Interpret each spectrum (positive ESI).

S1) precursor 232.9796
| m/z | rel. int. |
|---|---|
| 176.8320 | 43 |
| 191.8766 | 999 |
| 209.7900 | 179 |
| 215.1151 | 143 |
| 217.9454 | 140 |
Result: Reads as inorganic or metal-containing ion. (p = 0.80). RT 6.9 min. CE 35.

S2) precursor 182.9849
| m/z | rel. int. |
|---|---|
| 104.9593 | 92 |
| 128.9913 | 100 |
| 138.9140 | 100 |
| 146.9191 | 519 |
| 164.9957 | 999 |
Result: Reads as inorganic or metal-containing ion. A better scan would help confirm this. (p = 0.78) The spectrum may be mixed. RT 7.1 min. CE 35.

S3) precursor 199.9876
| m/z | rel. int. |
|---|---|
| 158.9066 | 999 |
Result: Reads as inorganic or metal-containing ion. (p = 0.65). RT 7.2 min. CE 35.

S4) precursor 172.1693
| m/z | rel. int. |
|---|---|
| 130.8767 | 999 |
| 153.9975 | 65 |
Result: Ion formula probably C10H22NO+. Much of the strong signal is not assigned to this ion. RT 7.2 min. CE 35.

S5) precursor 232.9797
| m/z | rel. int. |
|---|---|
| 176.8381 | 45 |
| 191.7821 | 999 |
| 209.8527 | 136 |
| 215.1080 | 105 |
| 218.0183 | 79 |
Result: Reads as inorganic or metal-containing ion. (p = 0.80). RT 7.5 min. CE 35.

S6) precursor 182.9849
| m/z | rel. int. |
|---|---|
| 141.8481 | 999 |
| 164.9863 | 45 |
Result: Reads as inorganic or metal-containing ion. A better scan would help confirm this. (p = 0.78) The spectrum may be mixed. RT 7.5 min. CE 35.

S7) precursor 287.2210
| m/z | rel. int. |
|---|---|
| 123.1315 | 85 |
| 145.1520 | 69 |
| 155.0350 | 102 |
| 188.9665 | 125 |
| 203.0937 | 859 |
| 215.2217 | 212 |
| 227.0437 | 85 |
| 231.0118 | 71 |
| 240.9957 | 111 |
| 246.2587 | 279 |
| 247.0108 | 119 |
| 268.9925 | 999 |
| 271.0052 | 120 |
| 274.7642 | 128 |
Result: Ion formula probably C16H31O4+. A better scan would help confirm this. Much of the strong signal is not assigned to this ion. RT 7.8 min. CE 35.

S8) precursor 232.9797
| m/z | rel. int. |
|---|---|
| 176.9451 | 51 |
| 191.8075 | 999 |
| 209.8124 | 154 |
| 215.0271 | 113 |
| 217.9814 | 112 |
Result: Reads as inorganic or metal-containing ion. (p = 0.80). RT 7.9 min. CE 35.

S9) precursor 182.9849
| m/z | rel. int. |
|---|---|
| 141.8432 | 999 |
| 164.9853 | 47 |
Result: Reads as inorganic or metal-containing ion. (p = 0.65) The spectrum may be mixed. RT 8.1 min. CE 35.

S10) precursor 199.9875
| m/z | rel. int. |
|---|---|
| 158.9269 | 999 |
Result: Reads as inorganic or metal-containing ion. (p = 0.65) The spectrum may be mixed. RT 8.1 min. CE 35.

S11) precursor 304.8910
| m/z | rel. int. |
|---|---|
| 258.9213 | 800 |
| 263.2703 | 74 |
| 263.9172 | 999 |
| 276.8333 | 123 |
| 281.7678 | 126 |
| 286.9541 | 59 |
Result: Reads as inorganic or metal-containing ion. (p = 0.65). RT 8.2 min. CE 35.

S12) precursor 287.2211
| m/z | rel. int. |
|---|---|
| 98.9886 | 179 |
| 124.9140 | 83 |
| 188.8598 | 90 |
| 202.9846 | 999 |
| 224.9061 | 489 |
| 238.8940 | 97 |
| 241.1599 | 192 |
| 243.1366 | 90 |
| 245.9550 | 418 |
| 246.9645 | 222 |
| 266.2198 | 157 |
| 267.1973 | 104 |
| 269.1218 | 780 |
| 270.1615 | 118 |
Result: Ion formula probably C16H31O4+. A better scan would help confirm this. Much of the strong signal is not assigned to this ion. RT 8.2 min. CE 35.

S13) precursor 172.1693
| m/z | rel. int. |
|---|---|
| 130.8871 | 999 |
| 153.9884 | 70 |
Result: Ion formula probably C10H22NO+. Much of the strong signal is not assigned to this ion. The spectrum may be mixed. RT 8.3 min. CE 35.

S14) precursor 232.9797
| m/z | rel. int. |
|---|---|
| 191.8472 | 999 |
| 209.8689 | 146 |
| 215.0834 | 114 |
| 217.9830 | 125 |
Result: Reads as inorganic or metal-containing ion. A better scan would help confirm this. (p = 0.78). RT 8.4 min. CE 35.

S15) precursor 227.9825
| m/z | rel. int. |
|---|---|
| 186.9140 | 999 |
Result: Reads as inorganic or metal-containing ion. (p = 0.65). RT 8.6 min. CE 35.

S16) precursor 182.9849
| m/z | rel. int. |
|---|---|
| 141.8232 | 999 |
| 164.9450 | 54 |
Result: Reads as inorganic or metal-containing ion. (p = 0.65) The spectrum may be mixed. RT 8.6 min. CE 35.

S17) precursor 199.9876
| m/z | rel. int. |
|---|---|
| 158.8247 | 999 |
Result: Reads as inorganic or metal-containing ion. (p = 0.65). RT 8.6 min. CE 35.

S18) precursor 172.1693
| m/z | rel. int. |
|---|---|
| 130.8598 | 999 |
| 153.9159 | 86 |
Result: Ion formula probably C10H22NO+. Much of the strong signal is not assigned to this ion. RT 8.7 min. CE 35.

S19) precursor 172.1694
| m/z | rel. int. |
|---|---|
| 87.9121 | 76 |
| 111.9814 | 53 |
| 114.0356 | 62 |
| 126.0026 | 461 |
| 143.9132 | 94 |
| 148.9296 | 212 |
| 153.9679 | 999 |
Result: Ion formula probably C10H22NO+. Much of the strong signal is not assigned to this ion. RT 8.7 min. CE 35.

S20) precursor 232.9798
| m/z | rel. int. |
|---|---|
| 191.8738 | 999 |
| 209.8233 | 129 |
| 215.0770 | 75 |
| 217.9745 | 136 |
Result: Reads as inorganic or metal-containing ion. (p = 0.80). RT 8.9 min. CE 35.

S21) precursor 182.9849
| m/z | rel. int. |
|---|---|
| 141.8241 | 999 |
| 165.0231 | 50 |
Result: Reads as inorganic or metal-containing ion. A better scan would help confirm this. (p = 0.78) The spectrum may be mixed. RT 9.0 min. CE 35.

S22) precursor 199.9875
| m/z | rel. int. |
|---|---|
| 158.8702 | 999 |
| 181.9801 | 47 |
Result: Reads as inorganic or metal-containing ion. (p = 0.65) The spectrum may be mixed. RT 9.1 min. CE 35.

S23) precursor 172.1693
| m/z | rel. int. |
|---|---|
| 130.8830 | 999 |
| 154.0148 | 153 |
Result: Ion formula probably C10H22NO+. A better scan would help confirm this. Much of the strong signal is not assigned to this ion. The spectrum may be mixed. RT 9.2 min. CE 35.

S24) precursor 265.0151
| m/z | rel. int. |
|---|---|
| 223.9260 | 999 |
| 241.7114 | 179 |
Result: Reads as inorganic or metal-containing ion. A better scan would help confirm this. (p = 0.78). RT 9.3 min. CE 35.

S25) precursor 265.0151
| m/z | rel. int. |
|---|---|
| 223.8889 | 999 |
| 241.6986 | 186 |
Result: Reads as inorganic or metal-containing ion. A better scan would help confirm this. (p = 0.78). RT 9.3 min. CE 35.

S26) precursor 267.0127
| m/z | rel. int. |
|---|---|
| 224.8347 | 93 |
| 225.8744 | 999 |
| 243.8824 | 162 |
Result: Reads as inorganic or metal-containing ion. (p = 0.65). RT 9.3 min. CE 35.

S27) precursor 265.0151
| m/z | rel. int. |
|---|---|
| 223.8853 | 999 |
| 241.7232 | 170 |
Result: Reads as inorganic or metal-containing ion. A better scan would help confirm this. (p = 0.78). RT 9.3 min. CE 35.

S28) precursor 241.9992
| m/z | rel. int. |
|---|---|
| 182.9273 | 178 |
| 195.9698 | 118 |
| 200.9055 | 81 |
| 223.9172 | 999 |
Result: Reads as inorganic or metal-containing ion. (p = 0.65). RT 9.3 min. CE 35.

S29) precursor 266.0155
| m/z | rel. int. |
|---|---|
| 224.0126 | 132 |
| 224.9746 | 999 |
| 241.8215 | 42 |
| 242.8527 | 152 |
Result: Reads as inorganic or metal-containing ion. (p = 0.65). RT 9.3 min. CE 35.

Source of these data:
Listed for the study as a whole: Petroselinum crispum, blank sample
MS platform: LTQ-FT (Thermo Fisher Scientific)
This injection: tissue: root; treatment: cultivation shelf grown; organism: Petroselinum crispum; cultivar: Paramount
Project: LC-MS analysis of parsley
